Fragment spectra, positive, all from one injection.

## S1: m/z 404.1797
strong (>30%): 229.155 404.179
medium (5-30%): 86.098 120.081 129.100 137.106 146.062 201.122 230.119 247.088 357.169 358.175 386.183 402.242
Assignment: Neutral losses: CH2O2 to 358.175. Fragments with one fitting formula: 120.081 C8H10N+. Formula: undetermined. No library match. RT 3.7 min.

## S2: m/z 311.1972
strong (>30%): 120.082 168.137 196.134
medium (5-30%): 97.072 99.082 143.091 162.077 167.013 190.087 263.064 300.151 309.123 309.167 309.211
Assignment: Ion formula probably C16H27N2O4+. A better scan would help confirm this. RT 3.7 min.

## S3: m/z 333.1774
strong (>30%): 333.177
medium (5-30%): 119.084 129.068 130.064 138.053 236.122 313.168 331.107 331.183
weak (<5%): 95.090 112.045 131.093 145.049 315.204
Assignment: Ion formula probably C16H26N2NaO4+. A better scan would help confirm this. RT 3.7 min.

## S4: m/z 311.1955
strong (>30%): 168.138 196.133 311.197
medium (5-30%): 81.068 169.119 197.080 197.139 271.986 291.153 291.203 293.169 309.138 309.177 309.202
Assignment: Ion formula probably C16H27N2O4+. RT 3.7 min.

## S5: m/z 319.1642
strong (>30%): 148.075 [C9H10NO+ (loss of C8H13NO3)] 154.087 [C8H12NO2+ (loss of C9H11NO2)] 166.087 [C9H12NO2+ (loss of C8H11NO2)] 194.080 291.170 [C16H23N2O3+ (loss of CO)] 319.164 [C17H23N2O4+ (precursor)]
medium (5-30%): 167.088 175.080 177.073 178.073 [C9H10N2O2+•] 195.087 204.105 300.092 301.154 [C17H21N2O3+ (loss of H2O)]
Assignment: Ion C17H23N2O4+, likely [M+H]+ of C17H22N2O4; structure open. RT 3.7 min.
Chance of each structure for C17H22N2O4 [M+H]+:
  CCc1c(Cc2[nH]c(C(=O)O)c(C)c2CC)[nH]c(C(=O)O)c1C (12%)
  other (88%)

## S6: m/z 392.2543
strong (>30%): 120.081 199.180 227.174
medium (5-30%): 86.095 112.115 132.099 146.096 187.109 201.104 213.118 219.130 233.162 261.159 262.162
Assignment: Ion formula probably C21H34N3O4+. RT 3.7 min.

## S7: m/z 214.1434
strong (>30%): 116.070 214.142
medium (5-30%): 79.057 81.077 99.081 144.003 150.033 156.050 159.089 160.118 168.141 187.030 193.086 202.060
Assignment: Formula candidates: C11H20NO3+ (score 0.51, explains 34%). If right, neutral C11H19NO3, [M+H]+. Under C11H20NO3+: peaks explained: 116.070 C5H10NO2+, 99.081 C6H11O+. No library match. RT 3.7 min.

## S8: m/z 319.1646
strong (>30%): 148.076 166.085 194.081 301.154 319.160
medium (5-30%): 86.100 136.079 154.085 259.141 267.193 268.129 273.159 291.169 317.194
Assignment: Neutral losses: H2O to 301.154, CH2O2 to 273.159. Formula: undetermined. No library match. RT 3.8 min.

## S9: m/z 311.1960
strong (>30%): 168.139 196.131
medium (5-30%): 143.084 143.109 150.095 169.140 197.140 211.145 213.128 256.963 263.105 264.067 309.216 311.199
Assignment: Ion formula probably C16H27N2O4+. RT 3.8 min.

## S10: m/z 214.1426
strong (>30%): 116.071 [C5H10NO2+ (loss of C6H10O)] 214.144 [C11H20NO3+ (precursor)]
medium (5-30%): 99.083 143.992 175.840 193.089 201.095
weak (<5%): 125.986 139.030 151.939 162.005 172.091 195.131
Assignment: Ion C11H20NO3+, likely [M+H]+ of C11H19NO3; structure open. Likely class: Carboxylic acids and derivatives. RT 3.8 min.
Chance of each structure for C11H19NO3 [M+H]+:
  2-(hexanoylamino)pent-4-enoic acid, C=CCC(NC(=O)CCCCC)C(=O)O (11%)
  other (89%)

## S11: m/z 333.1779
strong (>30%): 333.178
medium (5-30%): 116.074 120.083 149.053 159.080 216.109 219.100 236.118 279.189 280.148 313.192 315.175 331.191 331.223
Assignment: Ion formula probably C16H26N2NaO4+. A better scan would help confirm this. RT 3.8 min.

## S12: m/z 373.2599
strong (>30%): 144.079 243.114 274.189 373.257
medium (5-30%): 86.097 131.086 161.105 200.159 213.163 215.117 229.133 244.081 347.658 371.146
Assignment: Fragments with one fitting formula: 131.086 C10H11+, 86.097 C5H12N+. Commonly read as 86.097 (leucine or isoleucine immonium), though other structures fit. Formula: undetermined. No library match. RT 3.8 min.

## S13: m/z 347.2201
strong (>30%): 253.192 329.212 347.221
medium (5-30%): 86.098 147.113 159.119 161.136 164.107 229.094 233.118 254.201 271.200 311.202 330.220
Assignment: Neutral losses: H2O to 329.212. Formula: undetermined. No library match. RT 3.8 min.

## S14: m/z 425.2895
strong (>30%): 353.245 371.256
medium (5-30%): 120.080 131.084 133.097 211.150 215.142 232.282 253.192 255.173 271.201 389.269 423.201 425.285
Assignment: Neutral losses: 2 H2O to 389.269. Fragments with one fitting formula: 133.097 C5H13N2O2+, 120.080 C8H10N+. Commonly read as 120.080 (phenylalanine immonium), though other structures fit. Formula: undetermined. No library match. RT 3.9 min.

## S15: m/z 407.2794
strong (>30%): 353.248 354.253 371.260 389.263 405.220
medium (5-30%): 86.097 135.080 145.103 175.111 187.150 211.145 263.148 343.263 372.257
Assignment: Neutral losses: 2 H2O to 371.260, 3 H2O to 353.248, CH2O2 + H2O to 343.263. Fragments with one fitting formula: 86.097 C5H12N+. Commonly read as 86.097 (leucine or isoleucine immonium), though other structures fit. Formula: undetermined. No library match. RT 3.9 min.

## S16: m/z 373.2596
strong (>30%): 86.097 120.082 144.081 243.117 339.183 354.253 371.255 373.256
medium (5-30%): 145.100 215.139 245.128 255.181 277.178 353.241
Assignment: Fragments with one fitting formula: 144.081 C10H10N+, 120.082 C8H10N+, 86.097 C5H12N+. Commonly read as 120.082 (phenylalanine immonium), 86.097 (leucine or isoleucine immonium), though other structures fit. Formula: undetermined. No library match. RT 3.9 min.

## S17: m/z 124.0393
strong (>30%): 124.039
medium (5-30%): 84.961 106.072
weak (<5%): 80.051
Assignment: Ion formula probably C6H6NO2+. RT 3.9 min.

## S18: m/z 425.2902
strong (>30%): 353.248 [C24H33O2+ (loss of H8O4)] 371.257 [C24H35O3+ (loss of 3 H2O)] 372.257
medium (5-30%): 211.146 236.127 269.194 270.198 285.189 317.226 335.239 [C24H31O+ (loss of H10O5)] 354.249 389.268 [C24H37O4+ (loss of 2 H2O)] 407.280 [C24H39O5+ (loss of H2O)] 423.283
Assignment: Ion C24H41O6+, likely [M+H]+ of C24H40O6; structure open. Likely class: Steroids and steroid derivatives. RT 3.9 min.

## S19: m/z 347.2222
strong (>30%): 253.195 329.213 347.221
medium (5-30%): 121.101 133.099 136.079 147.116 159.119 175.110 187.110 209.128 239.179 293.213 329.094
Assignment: Ion formula probably C21H31O4+. RT 3.9 min.

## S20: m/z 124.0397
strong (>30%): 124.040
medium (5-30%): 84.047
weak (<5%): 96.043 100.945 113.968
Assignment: Ion formula probably C6H6NO2+. RT 3.9 min.

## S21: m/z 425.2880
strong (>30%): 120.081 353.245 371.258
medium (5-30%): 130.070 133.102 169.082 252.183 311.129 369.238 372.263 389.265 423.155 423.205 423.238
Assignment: Neutral losses: 3 H2O to 371.258. Fragments with one fitting formula: 120.081 C8H10N+. Commonly read as 120.081 (phenylalanine immonium), though other structures fit. Formula: undetermined. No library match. RT 3.9 min.

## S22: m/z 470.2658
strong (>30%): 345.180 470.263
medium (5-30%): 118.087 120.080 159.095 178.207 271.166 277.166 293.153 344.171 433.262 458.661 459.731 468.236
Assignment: Fragments with one fitting formula: 118.087 C5H12NO2+. Formula: undetermined. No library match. RT 3.9 min.

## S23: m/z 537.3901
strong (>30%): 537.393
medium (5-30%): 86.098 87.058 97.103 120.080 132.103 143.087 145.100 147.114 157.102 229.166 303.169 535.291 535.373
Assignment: Composition C30H53N2O6+; not identified further. A better scan would help confirm this. RT 3.9 min.

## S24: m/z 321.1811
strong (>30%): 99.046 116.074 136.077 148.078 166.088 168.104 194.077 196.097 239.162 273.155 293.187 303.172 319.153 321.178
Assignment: Neutral losses: H2O to 303.172, CO to 293.187. Fragments with one fitting formula: 136.077 C8H10NO+. Commonly read as 136.077 (tyrosine immonium), though other structures fit. Formula: undetermined. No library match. RT 4.0 min.

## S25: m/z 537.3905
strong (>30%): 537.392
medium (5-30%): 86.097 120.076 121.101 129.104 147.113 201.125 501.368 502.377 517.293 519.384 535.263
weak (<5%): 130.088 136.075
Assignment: Composition C30H53N2O6+; not identified further. A better scan would help confirm this. RT 4.0 min.

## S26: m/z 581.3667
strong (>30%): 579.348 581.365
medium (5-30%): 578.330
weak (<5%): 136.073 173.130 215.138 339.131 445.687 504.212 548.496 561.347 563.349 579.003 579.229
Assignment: Formula: undetermined. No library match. RT 4.0 min.

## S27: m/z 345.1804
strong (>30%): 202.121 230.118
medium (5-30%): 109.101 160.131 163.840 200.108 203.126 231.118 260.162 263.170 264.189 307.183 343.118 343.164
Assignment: Ion C19H25N2O4+, likely [M+H]+ of C19H24N2O4; structure open. RT 4.0 min.

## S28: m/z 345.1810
strong (>30%): 202.123 [C13H16NO+ (loss of C6H9NO3)] 230.116 [C14H16NO2+ (loss of C5H9NO2)]
medium (5-30%): 131.047 165.093 226.104 229.102 [C18H13+ (loss of CH12N2O4)] 230.081 [C13H12NO3+ (loss of C6H13NO)] 231.131 251.141 [C13H19N2O3+ (loss of C6H6O)] 292.181 318.803 326.204 343.199 345.179 [C19H25N2O4+ (precursor)]
Assignment: Ion C19H25N2O4+, likely [M+H]+ of C19H24N2O4; structure open. A better scan would help confirm this. RT 4.0 min.

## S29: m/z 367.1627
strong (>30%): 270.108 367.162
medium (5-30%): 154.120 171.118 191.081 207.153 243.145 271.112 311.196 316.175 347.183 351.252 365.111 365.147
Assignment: Ion formula probably C19H24N2NaO4+. A better scan would help confirm this. RT 4.0 min.

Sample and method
Species: Mus musculus
Instrument: maXis
Study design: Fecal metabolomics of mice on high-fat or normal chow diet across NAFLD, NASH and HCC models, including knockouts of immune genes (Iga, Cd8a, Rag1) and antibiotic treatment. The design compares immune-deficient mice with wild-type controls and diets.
Antibiotics: none
Health: T1d, NASH driven HCC, no IgA
Time: 6 months
Method: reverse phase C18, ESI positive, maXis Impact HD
Material: feces
Strain: C57Bl/6
Treatment: high-fat diet
Extract: ethanol-water (9:1)
Genotype: Iga knockout
Title: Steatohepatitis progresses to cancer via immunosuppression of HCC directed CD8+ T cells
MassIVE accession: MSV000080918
